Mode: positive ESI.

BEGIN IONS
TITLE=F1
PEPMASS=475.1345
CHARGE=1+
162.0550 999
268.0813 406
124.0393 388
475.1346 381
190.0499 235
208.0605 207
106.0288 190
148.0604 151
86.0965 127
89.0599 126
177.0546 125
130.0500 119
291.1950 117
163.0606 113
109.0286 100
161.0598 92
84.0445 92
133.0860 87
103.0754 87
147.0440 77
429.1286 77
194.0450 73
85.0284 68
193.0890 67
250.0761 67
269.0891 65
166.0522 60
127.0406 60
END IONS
Tentative formulas, best first: C22H23N2O10+ (96% of fragment height); C23H27N2O5S2+ (100% of fragment height). Top candidate: [M+H]+ of C22H22N2O10. If C22H23N2O10+: fragments: 429.1286 C21H21N2O8+, 268.0813 C12H14NO6+, 208.0605 C10H10NO4+, 194.0450 C9H8NO4+, 190.0499 C10H8NO3+, 177.0546 C10H9O3+, 162.0550 C9H8NO2+, 161.0598 C10H9O2+, 148.0604 C5H10NO4+, 147.0440 C9H7O2+, 133.0860 C6H13O3+, 130.0500 C5H8NO3+, 124.0393 C6H6NO2+, 109.0286 C6H5O2+, 106.0288 C6H4NO+, 103.0754 C5H11O2+, 89.0599 C4H9O2+, 86.0965 C5H12N+, 85.0284 C4H5O2+, 84.0445 C4H6NO+. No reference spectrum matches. Retention time: 135 s.

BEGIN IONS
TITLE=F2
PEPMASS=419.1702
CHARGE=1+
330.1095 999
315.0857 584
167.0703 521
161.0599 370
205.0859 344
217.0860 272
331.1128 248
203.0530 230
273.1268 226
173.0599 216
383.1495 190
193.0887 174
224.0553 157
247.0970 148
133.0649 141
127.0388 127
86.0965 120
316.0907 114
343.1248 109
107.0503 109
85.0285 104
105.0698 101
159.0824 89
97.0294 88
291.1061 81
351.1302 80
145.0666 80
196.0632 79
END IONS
Mass differences fit 2 H2O to 383.1495. Fragments with one fitting formula: 105.0698 C8H9+, 86.0965 C5H12N+, 85.0285 C4H5O2+. No confident formula. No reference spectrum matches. Retention time: 137 s.

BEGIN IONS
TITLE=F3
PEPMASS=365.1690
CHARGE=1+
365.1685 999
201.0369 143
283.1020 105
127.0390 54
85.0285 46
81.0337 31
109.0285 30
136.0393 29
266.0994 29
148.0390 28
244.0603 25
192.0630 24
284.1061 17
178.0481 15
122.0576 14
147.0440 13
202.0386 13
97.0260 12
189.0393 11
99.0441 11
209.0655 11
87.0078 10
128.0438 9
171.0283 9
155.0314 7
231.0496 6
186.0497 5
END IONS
Fragments with one fitting formula: 87.0078 C3H3O3+, 85.0285 C4H5O2+, 81.0337 C5H5O+. No confident formula. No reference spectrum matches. Retention time: 137 s.

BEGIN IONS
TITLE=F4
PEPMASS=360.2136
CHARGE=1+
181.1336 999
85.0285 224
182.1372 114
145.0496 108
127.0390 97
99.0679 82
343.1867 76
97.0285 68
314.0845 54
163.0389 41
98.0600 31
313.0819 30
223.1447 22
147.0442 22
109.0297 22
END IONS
Ion formula probably C16H30N3O6+. (p = 0.59). Retention time: 137 s.
Peaks: m/z 343.1867 C16H27N2O6+ (NH3 lost) | m/z 181.1336 C10H17N2O+ (C6H13NO5 lost) | m/z 163.0389 C9H7O3+ (C7H23N3O3 lost) | m/z 145.0496 C6H9O4+ | m/z 127.0390 C6H7O3+ | m/z 97.0285 C5H5O2+ | m/z 85.0285 C4H5O2+

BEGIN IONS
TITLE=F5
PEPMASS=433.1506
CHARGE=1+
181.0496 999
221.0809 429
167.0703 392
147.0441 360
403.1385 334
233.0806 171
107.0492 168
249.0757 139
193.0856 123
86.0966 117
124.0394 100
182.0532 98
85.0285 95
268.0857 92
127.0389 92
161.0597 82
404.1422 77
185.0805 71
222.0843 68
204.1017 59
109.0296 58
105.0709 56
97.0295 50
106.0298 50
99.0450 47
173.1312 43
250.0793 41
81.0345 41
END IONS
Mass differences fit CH2O to 403.1385. Fragments with one fitting formula: 86.0966 C5H12N+, 85.0285 C4H5O2+. Tentative formulas, best first: C23H21N4O5+ (90% of fragment height). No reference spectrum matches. Retention time: 138 s.

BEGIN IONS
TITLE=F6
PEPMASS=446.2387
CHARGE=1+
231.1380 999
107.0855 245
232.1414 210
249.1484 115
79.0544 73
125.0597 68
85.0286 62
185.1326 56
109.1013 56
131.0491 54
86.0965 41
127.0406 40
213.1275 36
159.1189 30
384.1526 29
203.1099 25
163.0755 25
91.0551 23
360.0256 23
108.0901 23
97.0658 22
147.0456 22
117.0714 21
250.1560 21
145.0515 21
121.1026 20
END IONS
C21H36NO9+; most likely C21H32O9 as [M+NH4]+. No structure assigned. (p = 0.84). Retention time: 139 s.
Peaks: m/z 249.1484 C15H21O3+ (C6H15NO6 lost) | m/z 231.1380 C15H19O2+ | m/z 185.1326 C14H17+ | m/z 131.0491 C9H7O+ | m/z 125.0597 C7H9O2+ | m/z 109.1013 C8H13+ | m/z 107.0855 C8H11+ | m/z 85.0286 C4H5O2+ | m/z 79.0544 C6H7+

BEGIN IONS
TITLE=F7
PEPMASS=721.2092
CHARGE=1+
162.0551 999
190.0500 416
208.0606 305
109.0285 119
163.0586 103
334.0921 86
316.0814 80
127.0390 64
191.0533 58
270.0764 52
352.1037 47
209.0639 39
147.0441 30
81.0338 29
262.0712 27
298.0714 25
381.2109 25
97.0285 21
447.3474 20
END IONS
Ion formula probably C32H42KO16+. Another ion of the same compound would help confirm this. Much of the strong signal is not assigned to this ion. Retention time: 139 s.

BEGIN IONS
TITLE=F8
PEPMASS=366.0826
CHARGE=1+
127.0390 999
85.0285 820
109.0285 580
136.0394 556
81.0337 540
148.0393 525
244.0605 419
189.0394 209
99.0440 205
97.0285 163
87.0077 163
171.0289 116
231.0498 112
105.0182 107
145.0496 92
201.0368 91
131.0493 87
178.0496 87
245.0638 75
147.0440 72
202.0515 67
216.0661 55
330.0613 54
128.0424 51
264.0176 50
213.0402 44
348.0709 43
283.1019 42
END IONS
Ion formula probably C16H16NO9+. Another ion of the same compound would help confirm this. (p = 0.90). Retention time: 139 s.
Peaks: m/z 348.0709 C16H14NO8+ (H2O lost) | m/z 330.0613 C16H12NO7+ (2 H2O lost) | m/z 244.0605 C13H10NO4+ (C3H6O5 lost) | m/z 231.0498 C9H11O7+ (C7H5NO2 lost) | m/z 216.0661 C12H10NO3+ (C4H6O6 lost) | m/z 213.0402 C9H9O6+ (C7H7NO3 lost) | m/z 189.0394 C7H9O6+ (C9H7NO3 lost) | m/z 178.0496 C9H8NO3+ (C7H8O6 lost) | m/z 171.0289 C7H7O5+ (C9H9NO4 lost) | m/z 148.0393 C8H6NO2+ | m/z 147.0440 C9H7O2+ | m/z 145.0496 C6H9O4+ | m/z 136.0394 C7H6NO2+ | m/z 131.0493 C9H7O+ | m/z 127.0390 C6H7O3+ | m/z 109.0285 C6H5O2+ | m/z 105.0182 C3H5O4+ | m/z 99.0440 C5H7O2+ | m/z 97.0285 C5H5O2+ | m/z 87.0077 C3H3O3+ | m/z 85.0285 C4H5O2+ | m/z 81.0337 C5H5O+

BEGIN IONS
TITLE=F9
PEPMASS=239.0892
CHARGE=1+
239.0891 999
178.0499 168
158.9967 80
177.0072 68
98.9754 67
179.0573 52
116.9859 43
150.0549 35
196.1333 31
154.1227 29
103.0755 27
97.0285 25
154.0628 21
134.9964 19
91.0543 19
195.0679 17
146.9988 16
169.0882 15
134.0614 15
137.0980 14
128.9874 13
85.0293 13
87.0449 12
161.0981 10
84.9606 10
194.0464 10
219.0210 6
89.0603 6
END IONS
Composition C10H16NaO5+; not identified further. Another ion of the same compound would help confirm this. Retention time: 140 s.

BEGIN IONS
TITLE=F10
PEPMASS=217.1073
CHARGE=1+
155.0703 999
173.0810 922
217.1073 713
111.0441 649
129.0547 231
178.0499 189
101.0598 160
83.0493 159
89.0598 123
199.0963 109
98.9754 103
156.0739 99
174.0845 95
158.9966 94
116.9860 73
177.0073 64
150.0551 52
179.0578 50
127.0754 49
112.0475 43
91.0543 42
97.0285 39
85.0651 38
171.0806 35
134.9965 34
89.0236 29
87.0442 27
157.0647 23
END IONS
Tentatively Lactone G (AA-DEG), O=C1CCCCC(=O)OCCOCCO1 (C10H16O5, [M+H]+). (p = 0.61). Retention time: 140 s.
Peaks: m/z 217.1073 C10H17O5+ (precursor) | m/z 199.0963 C10H15O4+ (H2O lost) | m/z 173.0810 C8H13O4+ (C2H4O lost) | m/z 155.0703 C8H11O3+ (C2H6O2 lost) | m/z 129.0547 C6H9O3+ (C4H8O2 lost) | m/z 127.0754 C7H11O2+ (C3H6O3 lost) | m/z 111.0441 C6H7O2+ (C4H10O3 lost) | m/z 101.0598 C5H9O2+ (C5H8O3 lost) | m/z 91.0543 C7H7+ (C3H10O5 lost) | m/z 89.0598 C4H9O2+ (C6H8O3 lost) | m/z 83.0493 C5H7O+ (C5H10O4 lost)
Ranked candidates for C10H16O5 [M+H]+: Lactone G (AA-DEG), O=C1CCCCC(=O)OCCOCCO1: 0.61 | other: 0.39

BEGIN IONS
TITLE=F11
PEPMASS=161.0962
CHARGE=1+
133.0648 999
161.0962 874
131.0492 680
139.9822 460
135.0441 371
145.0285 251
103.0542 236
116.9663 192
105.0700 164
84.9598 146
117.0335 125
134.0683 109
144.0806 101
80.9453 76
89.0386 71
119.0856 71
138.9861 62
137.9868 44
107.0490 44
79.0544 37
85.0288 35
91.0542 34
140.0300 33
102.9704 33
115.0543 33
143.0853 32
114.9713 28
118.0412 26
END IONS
C11H13O+; most likely C11H12O as [M+H]+. No structure assigned. (p = 0.73). Retention time: 141 s.
Peaks: m/z 161.0962 C11H13O+ (precursor) | m/z 133.0648 C9H9O+ (C2H4 lost) | m/z 131.0492 C9H7O+ (C2H6 lost) | m/z 119.0856 C9H11+ (C2H2O lost) | m/z 117.0335 C8H5O+ (C3H8 lost) | m/z 107.0490 C7H7O+ (C4H6 lost) | m/z 105.0700 C8H9+ (C3H4O lost) | m/z 103.0542 C8H7+ (C3H6O lost) | m/z 89.0386 C7H5+ (C4H8O lost)

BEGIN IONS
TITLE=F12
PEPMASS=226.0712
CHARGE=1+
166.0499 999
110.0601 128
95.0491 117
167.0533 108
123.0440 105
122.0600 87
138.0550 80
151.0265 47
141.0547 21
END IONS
Tentatively HDMBOA, COc1ccc2c(c1)OC(O)C(=O)N2OC (C10H11NO5, [M+H]+). (p = 0.66). Retention time: 142 s.
Peaks: m/z 166.0499 C8H8NO3+ (C2H4O2 lost) | m/z 138.0550 C7H8NO2+ (C3H4O3 lost) | m/z 123.0440 C7H7O2+ (C3H5NO3 lost) | m/z 122.0600 C7H8NO+ (C3H4O4 lost) | m/z 110.0601 C6H8NO+ (C4H4O4 lost) | m/z 95.0491 C6H7O+ (C4H5NO4 lost)
Ranked candidates for C10H11NO5 [M+H]+: HDMBOA, COc1ccc2c(c1)OC(O)C(=O)N2OC: 0.66 | 4-hydroxy-2,7-dimethoxy-1,4-benzoxazin-3-one, COc1ccc2c(c1)OC(OC)C(=O)N2O: 0.04 | COC(=O)C(=O)Nc1cc(OC)ccc1O (in silico): 0.03 | other: 0.27

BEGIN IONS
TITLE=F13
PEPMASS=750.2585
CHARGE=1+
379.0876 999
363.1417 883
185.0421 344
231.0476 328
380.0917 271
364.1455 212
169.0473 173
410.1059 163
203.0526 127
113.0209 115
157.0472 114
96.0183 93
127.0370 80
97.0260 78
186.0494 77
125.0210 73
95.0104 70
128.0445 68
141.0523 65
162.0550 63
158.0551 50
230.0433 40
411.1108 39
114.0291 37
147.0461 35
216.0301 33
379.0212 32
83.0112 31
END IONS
Tentative formulas, best first: C33H45NNaO17+ (100% of fragment height). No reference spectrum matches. Retention time: 142 s.

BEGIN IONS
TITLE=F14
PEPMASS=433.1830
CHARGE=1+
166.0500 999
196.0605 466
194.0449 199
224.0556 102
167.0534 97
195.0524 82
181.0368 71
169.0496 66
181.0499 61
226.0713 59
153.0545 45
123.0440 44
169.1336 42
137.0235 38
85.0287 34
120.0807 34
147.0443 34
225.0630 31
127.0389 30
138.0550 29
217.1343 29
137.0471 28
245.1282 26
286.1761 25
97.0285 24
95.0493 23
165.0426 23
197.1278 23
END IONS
C18H29N2O10+; most likely C18H25NO10 as [M+NH4]+. No structure assigned. (p = 0.79). Retention time: 143 s.
Peaks: m/z 226.0713 C10H12NO5+ | m/z 224.0556 C10H10NO5+ | m/z 196.0605 C9H10NO4+ | m/z 194.0449 C9H8NO4+ | m/z 181.0499 C9H9O4+ | m/z 169.1336 C9H17N2O+ | m/z 169.0496 C8H9O4+ | m/z 166.0500 C8H8NO3+ | m/z 153.0545 C8H9O3+ | m/z 123.0440 C7H7O2+

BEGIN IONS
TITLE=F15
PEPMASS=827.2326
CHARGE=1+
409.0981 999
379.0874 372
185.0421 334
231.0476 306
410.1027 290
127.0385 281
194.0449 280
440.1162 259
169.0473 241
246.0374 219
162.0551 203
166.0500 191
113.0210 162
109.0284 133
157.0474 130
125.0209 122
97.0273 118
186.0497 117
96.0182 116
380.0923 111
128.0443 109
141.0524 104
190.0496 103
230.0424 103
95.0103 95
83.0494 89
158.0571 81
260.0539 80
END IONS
Fragments with one fitting formula: 83.0494 C5H7O+. No confident formula. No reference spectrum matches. Retention time: 143 s.

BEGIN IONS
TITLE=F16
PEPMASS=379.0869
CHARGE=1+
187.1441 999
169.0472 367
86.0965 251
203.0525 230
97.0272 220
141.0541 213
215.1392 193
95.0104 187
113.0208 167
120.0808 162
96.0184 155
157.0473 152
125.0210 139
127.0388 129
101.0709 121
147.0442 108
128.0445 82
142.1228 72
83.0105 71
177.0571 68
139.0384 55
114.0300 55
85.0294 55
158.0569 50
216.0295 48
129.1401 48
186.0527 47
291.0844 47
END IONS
Fragments with one fitting formula: 120.0808 C8H10N+, 101.0709 C4H9N2O+, 96.0184 C3H2N3O+, 86.0965 C5H12N+. Commonly read as 120.0808 (phenylalanine immonium), 86.0965 (leucine or isoleucine immonium), though other structures fit. No confident formula. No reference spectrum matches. Retention time: 143 s.

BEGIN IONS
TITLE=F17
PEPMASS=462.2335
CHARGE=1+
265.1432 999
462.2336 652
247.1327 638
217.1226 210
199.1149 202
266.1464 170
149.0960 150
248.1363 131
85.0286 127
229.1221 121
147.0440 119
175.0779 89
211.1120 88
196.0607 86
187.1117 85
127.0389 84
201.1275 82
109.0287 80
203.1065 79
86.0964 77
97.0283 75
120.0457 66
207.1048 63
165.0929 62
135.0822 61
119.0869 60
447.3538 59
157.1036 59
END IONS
[M+NH4]+ of C21H32O10; a weak lead is dihydrophaseic acid 4-O-glucoside, CC(C=CC1(O)C2(C)COC1(C)CC(OC1OC(CO)C(O)C(O)C1O)C2)=CC(=O)O or something close to it. (p = 0.65). Retention time: 144 s.
Peaks: m/z 462.2336 C21H36NO10+ (precursor) | m/z 265.1432 C15H21O4+ (C6H15NO6 lost) | m/z 247.1327 C15H19O3+ | m/z 229.1221 C15H17O2+ | m/z 217.1226 C14H17O2+ | m/z 211.1120 C15H15O+ | m/z 203.1065 C13H15O2+ | m/z 201.1275 C14H17O+ | m/z 196.0607 C9H10NO4+ | m/z 187.1117 C13H15O+ | m/z 149.0960 C10H13O+ | m/z 147.0440 C9H7O2+ | m/z 127.0389 C6H7O3+ | m/z 109.0287 C6H5O2+ | m/z 97.0283 C5H5O2+ | m/z 85.0286 C4H5O2+
Ranked candidates for C21H32O10 [M+NH4]+: dihydrophaseic acid 4-O-glucoside, CC(C=CC1(O)C2(C)COC1(C)CC(OC1OC(CO)C(O)C(O)C1O)C2)=CC(=O)O: 0.42 | CC1C2(OC3OC(CO)C(O)C(O)C3O)CC34CC(=O)OC3(CC(O)C4C)C1(C)CO2: 0.11 | other: 0.47

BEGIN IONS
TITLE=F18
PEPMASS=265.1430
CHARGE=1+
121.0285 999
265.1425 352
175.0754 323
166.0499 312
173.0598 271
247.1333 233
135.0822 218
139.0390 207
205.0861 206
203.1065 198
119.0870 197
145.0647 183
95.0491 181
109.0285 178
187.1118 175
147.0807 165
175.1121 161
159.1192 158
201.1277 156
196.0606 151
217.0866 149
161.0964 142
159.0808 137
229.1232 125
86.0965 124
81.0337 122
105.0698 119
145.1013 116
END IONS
Mass differences fit H2O to 247.1333, CH2O2 + H2O to 201.1277. Fragments with one fitting formula: 145.1013 C11H13+, 105.0698 C8H9+, 86.0965 C5H12N+, 81.0337 C5H5O+. No confident formula. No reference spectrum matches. Retention time: 144 s.

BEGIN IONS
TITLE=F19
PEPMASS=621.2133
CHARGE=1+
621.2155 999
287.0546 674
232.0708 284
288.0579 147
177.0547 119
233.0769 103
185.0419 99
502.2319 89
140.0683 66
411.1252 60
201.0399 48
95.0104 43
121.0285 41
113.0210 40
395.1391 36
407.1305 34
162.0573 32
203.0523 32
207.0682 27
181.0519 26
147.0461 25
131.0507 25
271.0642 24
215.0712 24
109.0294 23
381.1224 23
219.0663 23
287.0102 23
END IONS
[M+Na]+ of C28H38O14; a weak lead is COc1cc(C(O)C(COC2OC(CO)C(O)C(O)C2O)Oc2c(OC)cc(C=CCO)cc2OC)cc(OC)c1O or something close to it. (p = 0.52). Retention time: 144 s.
Peaks: m/z 621.2155 C28H38NaO14+ (precursor) | m/z 411.1252 C17H24NaO10+ | m/z 407.1305 C18H24NaO9+ | m/z 395.1391 C12H27O14+ | m/z 287.0546 C15H11O6+ | m/z 232.0708 C11H13NaO4+• | m/z 203.0523 C6H12NaO6+ | m/z 201.0399 C8H9O6+ | m/z 185.0419 C6H10NaO5+ | m/z 177.0547 C10H9O3+ | m/z 121.0285 C7H5O2+ | m/z 113.0210 C3H6NaO3+ | m/z 95.0104 C3H4NaO2+
Ranked candidates for C28H38O14 [M+Na]+: COc1cc(C(O)C(COC2OC(CO)C(O)C(O)C2O)Oc2c(OC)cc(C=CCO)cc2OC)cc(OC)c1O: 0.12 | other: 0.88

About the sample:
Source: Zea mays with Bacillus subtilis
Instrument: Q-Exactive
Preparation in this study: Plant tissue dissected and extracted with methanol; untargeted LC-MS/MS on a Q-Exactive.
Treatment: Bacillus subtilis inoculation
Material: corn plant tissue
Extract: methanol
Data set: Corn-Bacillus Interaction V
Keywords: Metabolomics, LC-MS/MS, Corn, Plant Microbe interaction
